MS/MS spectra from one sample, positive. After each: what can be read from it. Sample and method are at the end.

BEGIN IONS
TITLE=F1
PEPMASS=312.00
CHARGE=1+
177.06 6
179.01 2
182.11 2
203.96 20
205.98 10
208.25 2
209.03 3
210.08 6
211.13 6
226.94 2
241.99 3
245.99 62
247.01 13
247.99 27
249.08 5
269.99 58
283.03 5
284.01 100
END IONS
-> Reads as inorganic or metal-containing ion. This scan alone may not settle the call. Estimated probability 0.78. RT 56.0 min. Energy setting: 35.

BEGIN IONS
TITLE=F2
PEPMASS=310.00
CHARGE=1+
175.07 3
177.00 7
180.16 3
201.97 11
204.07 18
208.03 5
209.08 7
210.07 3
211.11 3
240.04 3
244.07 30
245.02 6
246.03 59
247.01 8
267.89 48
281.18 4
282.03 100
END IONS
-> Reads as inorganic or metal-containing ion. This scan alone may not settle the call. Estimated probability 0.78. RT 56.1 min. Energy setting: 35.

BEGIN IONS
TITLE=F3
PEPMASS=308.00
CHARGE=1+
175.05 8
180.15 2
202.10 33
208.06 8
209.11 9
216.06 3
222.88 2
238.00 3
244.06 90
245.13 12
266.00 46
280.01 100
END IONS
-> Reads as inorganic or metal-containing ion. This scan alone may not settle the call. Estimated probability 0.78. RT 56.1 min. Energy setting: 35.

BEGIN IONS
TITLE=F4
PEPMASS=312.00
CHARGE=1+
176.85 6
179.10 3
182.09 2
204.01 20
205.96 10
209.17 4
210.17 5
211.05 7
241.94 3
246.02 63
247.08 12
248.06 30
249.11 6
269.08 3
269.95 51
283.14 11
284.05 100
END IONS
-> Reads as inorganic or metal-containing ion. This scan alone may not settle the call. Estimated probability 0.78. RT 56.1 min. Energy setting: 35.

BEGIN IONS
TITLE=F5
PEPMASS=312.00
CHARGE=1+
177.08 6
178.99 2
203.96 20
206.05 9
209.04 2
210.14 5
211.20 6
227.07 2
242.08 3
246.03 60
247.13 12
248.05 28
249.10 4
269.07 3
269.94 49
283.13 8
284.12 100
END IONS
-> Reads as inorganic or metal-containing ion. This scan alone may not settle the call. Estimated probability 0.78. RT 56.0 min. Energy setting: 35.

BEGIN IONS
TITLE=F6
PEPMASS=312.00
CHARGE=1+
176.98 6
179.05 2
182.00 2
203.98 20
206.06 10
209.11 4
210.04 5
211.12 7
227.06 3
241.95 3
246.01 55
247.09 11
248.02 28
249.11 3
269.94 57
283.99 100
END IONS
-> Reads as inorganic or metal-containing ion. This scan alone may not settle the call. Estimated probability 0.78. RT 56.0 min. Energy setting: 35.

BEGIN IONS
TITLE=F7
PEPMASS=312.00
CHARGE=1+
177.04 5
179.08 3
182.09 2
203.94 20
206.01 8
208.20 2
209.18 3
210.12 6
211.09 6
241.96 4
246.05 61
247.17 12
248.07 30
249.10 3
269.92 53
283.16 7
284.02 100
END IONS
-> Reads as inorganic or metal-containing ion. This scan alone may not settle the call. Estimated probability 0.78. RT 55.9 min. Energy setting: 35.

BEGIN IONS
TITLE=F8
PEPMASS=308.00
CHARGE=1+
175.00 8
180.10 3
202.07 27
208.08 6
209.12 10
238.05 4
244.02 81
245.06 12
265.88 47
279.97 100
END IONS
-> Reads as inorganic or metal-containing ion. This scan alone may not settle the call. Estimated probability 0.78. RT 56.0 min. Energy setting: 35.

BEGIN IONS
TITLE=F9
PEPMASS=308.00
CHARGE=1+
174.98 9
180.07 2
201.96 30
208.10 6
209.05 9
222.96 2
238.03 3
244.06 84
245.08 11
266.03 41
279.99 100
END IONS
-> Reads as inorganic or metal-containing ion. This scan alone may not settle the call. Estimated probability 0.78. RT 55.9 min. Energy setting: 35.

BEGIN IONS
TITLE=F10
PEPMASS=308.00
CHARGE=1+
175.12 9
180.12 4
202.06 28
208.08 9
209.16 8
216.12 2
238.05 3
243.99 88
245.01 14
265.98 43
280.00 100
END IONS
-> Reads as inorganic or metal-containing ion. This scan alone may not settle the call. Estimated probability 0.78. RT 56.0 min. Energy setting: 35.

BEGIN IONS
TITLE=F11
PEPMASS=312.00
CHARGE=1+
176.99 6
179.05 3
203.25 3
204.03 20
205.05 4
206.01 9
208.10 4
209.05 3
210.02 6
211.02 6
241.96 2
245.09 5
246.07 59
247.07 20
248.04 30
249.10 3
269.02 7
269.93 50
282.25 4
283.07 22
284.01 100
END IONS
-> Reads as inorganic or metal-containing ion. This scan alone may not settle the call. Estimated probability 0.78. RT 56.1 min. Energy setting: 35.

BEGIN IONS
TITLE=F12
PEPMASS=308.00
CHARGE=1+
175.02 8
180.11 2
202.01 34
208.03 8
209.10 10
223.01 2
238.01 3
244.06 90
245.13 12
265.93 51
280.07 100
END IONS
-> Reads as inorganic or metal-containing ion. This scan alone may not settle the call. Estimated probability 0.78. RT 56.0 min. Energy setting: 35.

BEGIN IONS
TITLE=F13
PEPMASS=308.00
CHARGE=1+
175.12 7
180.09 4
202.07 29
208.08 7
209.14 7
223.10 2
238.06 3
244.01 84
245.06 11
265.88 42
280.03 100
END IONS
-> Reads as inorganic or metal-containing ion. This scan alone may not settle the call. Estimated probability 0.78. RT 55.9 min. Energy setting: 35.

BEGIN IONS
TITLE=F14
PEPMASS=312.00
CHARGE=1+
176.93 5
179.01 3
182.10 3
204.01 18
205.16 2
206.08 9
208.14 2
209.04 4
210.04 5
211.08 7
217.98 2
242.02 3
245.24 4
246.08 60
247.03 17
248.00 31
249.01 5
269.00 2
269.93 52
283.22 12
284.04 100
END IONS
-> Reads as inorganic or metal-containing ion. This scan alone may not settle the call. Estimated probability 0.78. RT 56.0 min. Energy setting: 35.

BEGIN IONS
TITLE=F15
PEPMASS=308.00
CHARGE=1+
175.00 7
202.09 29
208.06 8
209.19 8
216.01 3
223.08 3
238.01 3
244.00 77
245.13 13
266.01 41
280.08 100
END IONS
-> Reads as inorganic or metal-containing ion. This scan alone may not settle the call. Estimated probability 0.78. RT 56.0 min. Energy setting: 35.

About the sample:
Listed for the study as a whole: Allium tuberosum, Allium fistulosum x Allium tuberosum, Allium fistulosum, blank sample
Instrument: LTQ-FT (Thermo Fisher Scientific)
Sample metadata: organism: Allium tuberosum; tissue: leaf; cultivar: Kinumidori
Project: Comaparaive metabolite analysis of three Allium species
